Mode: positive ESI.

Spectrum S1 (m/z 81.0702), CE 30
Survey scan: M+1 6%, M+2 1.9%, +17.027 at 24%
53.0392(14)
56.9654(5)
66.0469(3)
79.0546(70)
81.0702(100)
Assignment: Losses from the precursor: C2H4 to 53.0392. Low-mass fragments fit 79.0546 C6H7+. No confident formula. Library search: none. RT = 2 s

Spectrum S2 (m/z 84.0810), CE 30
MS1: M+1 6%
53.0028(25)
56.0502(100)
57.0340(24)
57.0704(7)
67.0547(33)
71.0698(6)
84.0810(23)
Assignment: Ion C5H10N+, likely [M+H]+ of C5H9N; structure open. Confidence 0.72. RT = 1 s.
Ranked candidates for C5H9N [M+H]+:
  Pentanenitrile, CCCCC#N 0.31
  2-methyl-3-methylideneazetidine, C=C1CNC1C 0.04
  other 0.65
Peak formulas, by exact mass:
  m/z 56.0502 C3H6N+ (C2H4 lost)
  m/z 57.0704 C4H9+ (HCN lost)
  m/z 67.0547 C5H7+ (NH3 lost)
  m/z 84.0810 C5H10N+ precursor

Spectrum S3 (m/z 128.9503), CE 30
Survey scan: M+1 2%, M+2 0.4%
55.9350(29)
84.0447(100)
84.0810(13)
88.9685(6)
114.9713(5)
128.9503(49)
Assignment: No confident formula. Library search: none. RT = 1 s

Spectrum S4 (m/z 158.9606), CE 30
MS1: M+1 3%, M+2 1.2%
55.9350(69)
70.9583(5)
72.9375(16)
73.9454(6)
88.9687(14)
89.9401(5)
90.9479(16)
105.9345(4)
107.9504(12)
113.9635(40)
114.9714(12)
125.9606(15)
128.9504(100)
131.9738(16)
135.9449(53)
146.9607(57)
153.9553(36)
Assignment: Reads as inorganic or metal-containing ion. Confidence 0.80. RT = 1 s

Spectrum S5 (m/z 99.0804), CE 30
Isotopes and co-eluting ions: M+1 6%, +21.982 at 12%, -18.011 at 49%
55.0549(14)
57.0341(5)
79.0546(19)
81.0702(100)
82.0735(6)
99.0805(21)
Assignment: Ion C6H11O+, likely [M+H]+ of C6H10O; structure open. Confidence 0.79. RT = 1 s.
Ranked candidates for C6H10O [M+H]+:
  Cyclohexanone, O=C1CCCCC1 0.25
  3-methylcyclopentanone, CC1CCC(=O)C1 0.08
  4-hexen-3-one, CC=CC(=O)CC 0.07
  other 0.60
Peak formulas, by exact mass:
  m/z 55.0549 C4H7+ (C2H4O lost)
  m/z 57.0341 C3H5O+ (C3H6 lost)
  m/z 81.0702 C6H9+ (H2O lost)
  m/z 99.0805 C6H11O+ precursor

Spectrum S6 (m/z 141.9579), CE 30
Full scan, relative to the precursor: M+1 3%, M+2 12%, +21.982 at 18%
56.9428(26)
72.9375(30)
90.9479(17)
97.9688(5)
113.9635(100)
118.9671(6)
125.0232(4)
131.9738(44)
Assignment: Reads as inorganic or metal-containing ion. Confidence 0.80. RT = 1 s

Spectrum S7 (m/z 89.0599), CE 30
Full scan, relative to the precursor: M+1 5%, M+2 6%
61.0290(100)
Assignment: Ion C4H9O2+, likely [M+H]+ of C4H8O2; structure open. Confidence 0.76. RT = 1 s.
Ranked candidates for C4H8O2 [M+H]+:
  Ethyl acetate, CCOC(C)=O 0.41
  2-methoxy-3-methyloxirane, COC1OC1C 0.05
  2-methyloxetan-2-ol, CC1(O)CCO1 0.04
  other 0.50
Peak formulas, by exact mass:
  m/z 61.0290 C2H5O2+ (C2H4 lost)

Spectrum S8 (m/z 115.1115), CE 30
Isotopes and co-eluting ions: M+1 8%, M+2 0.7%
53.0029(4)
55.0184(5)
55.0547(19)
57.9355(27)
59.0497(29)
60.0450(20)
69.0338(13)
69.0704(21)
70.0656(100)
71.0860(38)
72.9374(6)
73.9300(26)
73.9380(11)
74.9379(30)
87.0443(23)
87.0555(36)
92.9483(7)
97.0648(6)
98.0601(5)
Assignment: Reads as inorganic or metal-containing ion. This scan alone may not settle the call. Confidence 0.78. RT = 1 s

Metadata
Source: Homo sapiens
Sample metadata: strain: RKO; material: colorectal cancer cells; treatment: nicotinamide 10 mM for 6 h, then pyruvate deprivation; method: positive mode, HSS T3 reversed phase; time: 72 h pyruvate deprivation; sample source: cell
Study: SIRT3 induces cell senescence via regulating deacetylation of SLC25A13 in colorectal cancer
